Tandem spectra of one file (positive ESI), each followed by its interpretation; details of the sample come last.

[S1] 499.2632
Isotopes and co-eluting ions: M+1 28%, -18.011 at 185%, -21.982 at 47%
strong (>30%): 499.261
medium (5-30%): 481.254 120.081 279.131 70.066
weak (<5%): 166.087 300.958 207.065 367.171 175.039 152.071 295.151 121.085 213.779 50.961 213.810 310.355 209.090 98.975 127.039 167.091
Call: Losses from the precursor: H2O to 481.254. Small ions: 152.071 C8H10NO2+, 127.039 C6H7O3+, 120.081 C8H10N+, 70.066 C4H8N+. Commonly read as 120.081 (phenylalanine immonium), 70.066 (proline immonium), though other structures fit. RT = 5.0 min Energy setting: 40.

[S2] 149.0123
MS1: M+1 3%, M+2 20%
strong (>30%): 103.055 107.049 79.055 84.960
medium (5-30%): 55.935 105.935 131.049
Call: Unassigned. RT = 5.0 min Energy setting: 40.

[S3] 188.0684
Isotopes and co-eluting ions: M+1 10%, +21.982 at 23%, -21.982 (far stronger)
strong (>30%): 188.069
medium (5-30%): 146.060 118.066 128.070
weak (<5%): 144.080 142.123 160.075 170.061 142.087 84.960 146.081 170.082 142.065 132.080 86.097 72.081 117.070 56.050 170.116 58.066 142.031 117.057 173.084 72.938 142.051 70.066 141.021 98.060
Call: [M+Na]+ of C9H11NO2, probably Phenylalanine, NC(Cc1ccccc1)C(=O)O. Class: Carboxylic acids and derivatives. Another ion of the same compound would help confirm this. Estimated probability 0.89. RT = 5.0 min Energy setting: 40.
Peak formulas, by exact mass: 56.050 C3H6N+; 58.066 C3H8N+; 70.066 C4H8N+; 98.060 C5H8NO+; 117.070 C9H9+; 118.066 C8H8N+; 128.070 C6H10NO2+; 146.060 C9H8NO+; 188.069 C9H11NNaO2+ (precursor)

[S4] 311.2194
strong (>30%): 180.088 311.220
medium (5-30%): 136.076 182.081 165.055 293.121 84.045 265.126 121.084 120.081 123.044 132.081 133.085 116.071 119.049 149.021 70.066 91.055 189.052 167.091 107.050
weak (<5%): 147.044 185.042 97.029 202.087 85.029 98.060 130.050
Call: Small ions: 132.081 C9H10N+, 120.081 C8H10N+, 107.050 C7H7O+, 91.055 C7H7+, 84.045 C4H6NO+, 70.066 C4H8N+. The spectrum may be mixed. RT = 5.0 min Energy setting: 40.

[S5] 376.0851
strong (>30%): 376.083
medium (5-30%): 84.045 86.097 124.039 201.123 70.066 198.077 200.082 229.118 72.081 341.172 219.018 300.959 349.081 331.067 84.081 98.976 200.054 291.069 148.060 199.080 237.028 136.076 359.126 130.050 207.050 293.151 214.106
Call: Losses from the precursor: C6H8O6 to 200.054. Small ions: 136.076 C8H10NO+, 130.050 C5H8NO3+, 124.039 C6H6NO2+, 86.097 C5H12N+, 84.081 C5H10N+, 84.045 C4H6NO+, 72.081 C4H10N+, 70.066 C4H8N+. Commonly read as 136.076 (tyrosine immonium), 86.097 (leucine or isoleucine immonium), 84.081 (lysine or pipecolate immonium), though other structures fit. RT = 5.0 min Energy setting: 40.

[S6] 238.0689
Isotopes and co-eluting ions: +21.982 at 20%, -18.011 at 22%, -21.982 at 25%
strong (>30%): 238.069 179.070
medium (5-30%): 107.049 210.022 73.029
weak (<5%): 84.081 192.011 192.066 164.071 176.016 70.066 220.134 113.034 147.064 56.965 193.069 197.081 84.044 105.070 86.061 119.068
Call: Small ions: 113.034 C4H5N2O2+, 107.049 C7H7O+, 84.081 C5H10N+, 84.044 C4H6NO+, 73.029 C3H5O2+, 70.066 C4H8N+. RT = 5.0 min Energy setting: 40.

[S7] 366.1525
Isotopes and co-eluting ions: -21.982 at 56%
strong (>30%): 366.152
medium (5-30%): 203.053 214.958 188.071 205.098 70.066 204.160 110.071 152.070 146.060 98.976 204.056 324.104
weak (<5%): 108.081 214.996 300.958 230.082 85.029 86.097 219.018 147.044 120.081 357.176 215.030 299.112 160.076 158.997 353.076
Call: Small ions: 120.081 C8H10N+, 110.071 C5H8N3+, 108.081 C7H10N+, 86.097 C5H12N+, 85.029 C4H5O2+, 70.066 C4H8N+. Commonly read as 120.081 (phenylalanine immonium), 110.071 (histidine immonium), 86.097 (leucine or isoleucine immonium), though other structures fit. RT = 5.0 min Energy setting: 40.

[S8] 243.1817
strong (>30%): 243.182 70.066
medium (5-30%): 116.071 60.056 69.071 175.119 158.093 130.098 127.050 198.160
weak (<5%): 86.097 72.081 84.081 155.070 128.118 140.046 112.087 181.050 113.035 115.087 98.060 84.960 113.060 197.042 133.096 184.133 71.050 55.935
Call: [M+H]+ of C11H22N4O2; best candidate, uncertain: CC(C)=CCN=C(N)NCCCC(N)C(=O)O. Estimated probability 0.56. The spectrum may be mixed. RT = 5.0 min Energy setting: 40.
Peak formulas, by exact mass: 69.071 C5H9+; 70.066 C4H8N+; 71.050 C4H7O+; 72.081 C4H10N+; 84.081 C5H10N+; 86.097 C5H12N+; 98.060 C5H8NO+; 112.087 C5H10N3+; 113.035 C4H5N2O2+; 113.060 C6H9O2+; 115.087 C5H11N2O+; 116.071 C5H10NO2+; 127.050 C5H7N2O2+; 128.118 C6H14N3+; 130.098 C5H12N3O+; 155.070 C6H9N3O2+•; 158.093 C6H12N3O2+; 175.119 C6H15N4O2+; 184.133 C10H18NO2+; 198.160 C10H20N3O+; 243.182 C11H23N4O2+ (precursor)
Structure candidates for C11H22N4O2 [M+H]+, most likely first: CC(C)=CCN=C(N)NCCCC(N)C(=O)O (56%); other (44%)

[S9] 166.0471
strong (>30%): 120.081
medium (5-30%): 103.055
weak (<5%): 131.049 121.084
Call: Not annotated. The spectrum may be mixed. RT = 5.0 min Energy setting: 40.

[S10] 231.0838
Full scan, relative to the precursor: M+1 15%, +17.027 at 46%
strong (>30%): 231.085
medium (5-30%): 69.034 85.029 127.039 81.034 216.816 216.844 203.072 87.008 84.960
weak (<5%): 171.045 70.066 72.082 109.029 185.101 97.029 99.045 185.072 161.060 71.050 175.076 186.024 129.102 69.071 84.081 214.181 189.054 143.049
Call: Small ions: 81.034 C5H5O+, 71.050 C4H7O+, 69.034 C4H5O+. RT = 5.0 min Energy setting: 40.

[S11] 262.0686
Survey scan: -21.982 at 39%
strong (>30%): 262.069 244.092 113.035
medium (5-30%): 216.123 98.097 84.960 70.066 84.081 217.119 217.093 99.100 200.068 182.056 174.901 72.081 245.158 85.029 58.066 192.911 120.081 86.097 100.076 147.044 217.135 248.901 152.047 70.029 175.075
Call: Small ions: 120.081 C8H10N+, 113.035 C4H5N2O2+, 100.076 C5H10NO+, 85.029 C4H5O2+, 84.081 C5H10N+, 72.081 C4H10N+, 70.066 C4H8N+, 70.029 C3H4NO+, 58.066 C3H8N+. Commonly read as 84.081 (lysine or pipecolate immonium), 70.066 (proline immonium), though other structures fit. RT = 5.0 min Energy setting: 40.

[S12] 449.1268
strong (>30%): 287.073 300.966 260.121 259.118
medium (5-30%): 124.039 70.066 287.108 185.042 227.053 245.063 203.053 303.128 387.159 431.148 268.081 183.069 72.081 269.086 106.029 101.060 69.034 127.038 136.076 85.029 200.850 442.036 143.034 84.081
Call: Small ions: 136.076 C8H10NO+, 124.039 C6H6NO2+, 101.060 C5H9O2+, 85.029 C4H5O2+, 84.081 C5H10N+, 72.081 C4H10N+, 70.066 C4H8N+. Commonly read as 70.066 (proline immonium), though other structures fit. The spectrum may be mixed. RT = 5.0 min Energy setting: 40.

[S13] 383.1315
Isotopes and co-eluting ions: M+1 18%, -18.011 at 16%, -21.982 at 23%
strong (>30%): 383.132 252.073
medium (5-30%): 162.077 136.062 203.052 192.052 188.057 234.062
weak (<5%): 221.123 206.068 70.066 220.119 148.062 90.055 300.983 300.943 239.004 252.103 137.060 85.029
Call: Ion formula probably C14H19N6O7+. Estimated probability 0.58. RT = 5.0 min Energy setting: 40.
Peak formulas, by exact mass: 70.066 C4H8N+; 90.055 C3H8NO2+; 136.062 C5H6N5+; 192.052 C7H6N5O2+; 206.068 C8H8N5O2+; 252.073 C9H10N5O4+; 383.132 C14H19N6O7+ (precursor)

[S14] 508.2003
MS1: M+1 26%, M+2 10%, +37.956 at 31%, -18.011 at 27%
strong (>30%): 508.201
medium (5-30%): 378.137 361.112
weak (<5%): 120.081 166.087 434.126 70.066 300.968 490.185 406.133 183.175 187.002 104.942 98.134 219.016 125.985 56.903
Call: Small ions: 166.087 C9H12NO2+, 120.081 C8H10N+, 70.066 C4H8N+. Commonly read as 120.081 (phenylalanine immonium), 70.066 (proline immonium), though other structures fit. RT = 5.0 min Energy setting: 40.

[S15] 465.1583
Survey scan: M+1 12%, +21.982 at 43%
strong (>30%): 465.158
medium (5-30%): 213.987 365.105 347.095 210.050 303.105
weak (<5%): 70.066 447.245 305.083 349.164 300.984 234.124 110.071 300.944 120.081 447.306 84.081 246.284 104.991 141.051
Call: Small ions: 120.081 C8H10N+, 110.071 C5H8N3+, 84.081 C5H10N+, 70.066 C4H8N+. Commonly read as 70.066 (proline immonium), though other structures fit. RT = 5.0 min Energy setting: 40.

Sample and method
Species: Triticum aestivum
Instrument: Thermo Q Exactive HF-X Orbitrap
Strain: Zhoumai 22
Method: positive polarity, C18
Extract: 80% methanol
Material: grain
Sample metadata: cultivar: ZM22; sample source: wheat grains
Study: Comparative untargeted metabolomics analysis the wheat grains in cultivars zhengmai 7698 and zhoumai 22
